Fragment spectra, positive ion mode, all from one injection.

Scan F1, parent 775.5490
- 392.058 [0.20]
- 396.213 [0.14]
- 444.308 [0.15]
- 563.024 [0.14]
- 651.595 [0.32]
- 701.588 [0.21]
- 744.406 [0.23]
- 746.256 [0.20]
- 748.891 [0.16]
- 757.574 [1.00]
Tentative composition C42H80O10P+. Another ion of the same compound would help confirm this. RT = 45.0 min

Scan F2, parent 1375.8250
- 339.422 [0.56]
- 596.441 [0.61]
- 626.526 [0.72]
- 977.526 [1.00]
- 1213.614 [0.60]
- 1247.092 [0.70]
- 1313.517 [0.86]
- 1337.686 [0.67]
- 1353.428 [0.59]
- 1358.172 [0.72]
Tentative composition C76H120NaO20+. Much of the strong signal is not assigned to this ion. RT = 43.6 min

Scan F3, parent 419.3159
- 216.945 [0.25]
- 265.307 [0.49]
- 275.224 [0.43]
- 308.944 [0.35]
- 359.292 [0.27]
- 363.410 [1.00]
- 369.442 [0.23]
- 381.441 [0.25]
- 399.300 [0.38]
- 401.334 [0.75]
Composition C26H43O4+; not identified further. This scan alone may not settle the call. RT = 43.4 min

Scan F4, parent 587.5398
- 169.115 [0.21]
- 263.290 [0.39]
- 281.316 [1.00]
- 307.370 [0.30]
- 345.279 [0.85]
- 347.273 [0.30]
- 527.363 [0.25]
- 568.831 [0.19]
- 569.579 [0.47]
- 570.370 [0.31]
No formula scored well. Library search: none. RT = 46.2 min

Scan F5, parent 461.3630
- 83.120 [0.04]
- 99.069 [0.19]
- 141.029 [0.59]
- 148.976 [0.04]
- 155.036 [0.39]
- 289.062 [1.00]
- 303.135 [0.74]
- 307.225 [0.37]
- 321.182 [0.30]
Tentative composition C29H49O4+. This spectrum alone may not be enough to confirm it. Much of the strong signal is not assigned to this ion. RT = 45.1 min

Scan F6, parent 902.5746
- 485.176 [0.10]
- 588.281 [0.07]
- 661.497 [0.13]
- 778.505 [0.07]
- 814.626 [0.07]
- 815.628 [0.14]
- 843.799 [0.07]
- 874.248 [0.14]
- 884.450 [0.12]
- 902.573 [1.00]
Tentative composition C47H85NO13P+. Another ion of the same compound would help confirm this. RT = 42.1 min

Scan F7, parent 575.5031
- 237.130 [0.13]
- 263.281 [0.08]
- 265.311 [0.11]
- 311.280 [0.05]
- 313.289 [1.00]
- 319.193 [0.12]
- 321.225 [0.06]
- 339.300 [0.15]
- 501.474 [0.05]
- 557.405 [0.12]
Tentative composition C37H67O4+. RT = 42.4 min.
Assigned peaks: 313.289 C23H37+

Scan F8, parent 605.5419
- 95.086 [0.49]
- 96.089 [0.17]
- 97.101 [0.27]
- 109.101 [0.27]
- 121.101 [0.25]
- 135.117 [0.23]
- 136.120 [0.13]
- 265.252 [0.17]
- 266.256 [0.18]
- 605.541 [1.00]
Small ions: 135.117 C10H15+, 121.101 C9H13+, 109.101 C8H13+, 97.101 C7H13+, 95.086 C7H11+. No formula scored well. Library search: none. RT = 45.9 min

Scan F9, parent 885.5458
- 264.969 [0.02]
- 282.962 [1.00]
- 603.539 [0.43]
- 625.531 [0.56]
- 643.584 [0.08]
Tentative composition C47H82O13P+. Another ion of the same compound would help confirm this. RT = 45.8 min

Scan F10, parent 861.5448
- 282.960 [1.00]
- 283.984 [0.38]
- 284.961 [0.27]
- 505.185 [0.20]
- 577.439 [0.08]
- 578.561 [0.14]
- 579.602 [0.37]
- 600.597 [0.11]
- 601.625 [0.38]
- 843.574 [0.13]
Tentative composition C45H82O13P+. Another ion of the same compound would help confirm this. RT = 45.0 min

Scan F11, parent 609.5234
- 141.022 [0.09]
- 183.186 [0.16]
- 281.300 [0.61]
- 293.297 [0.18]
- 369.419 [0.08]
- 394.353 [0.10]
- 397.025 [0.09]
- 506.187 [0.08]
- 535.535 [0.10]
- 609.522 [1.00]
No formula scored well. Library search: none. RT = 42.0 min

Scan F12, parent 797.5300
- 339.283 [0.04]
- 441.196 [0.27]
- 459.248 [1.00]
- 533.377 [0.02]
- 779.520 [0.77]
Tentative composition C42H79NaO10P+. Likely class: Glycerophospholipids. RT = 46.0 min.
Assigned peaks: 779.520 C42H77NaO9P+

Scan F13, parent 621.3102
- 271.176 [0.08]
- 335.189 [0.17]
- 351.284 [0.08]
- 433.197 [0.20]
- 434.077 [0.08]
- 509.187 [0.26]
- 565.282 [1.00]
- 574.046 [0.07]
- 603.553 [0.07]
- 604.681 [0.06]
Likely formula C33H50O7P2 ([M+H]+, ion C33H51O7P2+). Likely class: Benzene and substituted derivatives. This scan alone may not settle the call. RT = 44.3 min.
Possible structures for C33H50O7P2 [M+H]+ (probability): CC(C)(C)c1ccc(OP2OCC3(CO2)COP(=O)(Oc2ccc(C(C)(C)C)cc2C(C)(C)C)OC3)c(C(C)(C)C)c1, p=0.29 | CC(C)(C)c1ccc(OP2(=O)OCC3(CO2)COP(=O)(c2ccc(C(C)(C)C)cc2C(C)(C)C)OC3)c(C(C)(C)C)c1 (in silico), p=0.03 | other, p=0.68
Assigned peaks: 335.189 C16H33O3P2+ | 509.187 C25H35O7P2+ | 565.282 C30H47O6P2+

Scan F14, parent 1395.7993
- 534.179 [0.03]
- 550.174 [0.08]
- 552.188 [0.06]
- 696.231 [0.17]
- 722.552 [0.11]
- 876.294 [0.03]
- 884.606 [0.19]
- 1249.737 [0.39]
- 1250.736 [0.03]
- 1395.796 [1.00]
Tentatively CCCCCCCCCCCCCC=CC(O)C(COC1OC(CO)C(OC2OC(CO)C(O)C(OC3OC(CO)C(OC4OC(CO)C(O)C(O)C4OC4OC(C)C(O)C(O)C4O)C(O)C3NC(C)=O)C2O)C(O)C1O)NC(=O)CCCCCCCCCCCCCCC or a related isomer (C66H120N2O27, [M+Na]+). Likely class: Sphingolipids. RT = 43.6 min.
Assigned peaks: 1249.737 C60H110N2NaO23+ | 1395.796 C66H120N2NaO27+ (precursor)

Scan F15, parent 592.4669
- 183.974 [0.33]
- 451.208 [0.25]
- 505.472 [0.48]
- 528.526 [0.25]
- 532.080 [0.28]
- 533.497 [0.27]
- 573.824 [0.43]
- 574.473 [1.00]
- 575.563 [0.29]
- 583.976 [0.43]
Composition C32H67NO6P+; not identified further. This scan alone may not settle the call. RT = 41.5 min

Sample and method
Organism: Homo sapiens
MS platform: LTQ Orbitrap Velos
Time: 7 h
Strain: Calu-3
Treatment: pandemic H1N1 influenza virus (Cal04)
Method: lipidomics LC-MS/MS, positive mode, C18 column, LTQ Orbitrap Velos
Material: cultured lung cells, lipid extract
Extract: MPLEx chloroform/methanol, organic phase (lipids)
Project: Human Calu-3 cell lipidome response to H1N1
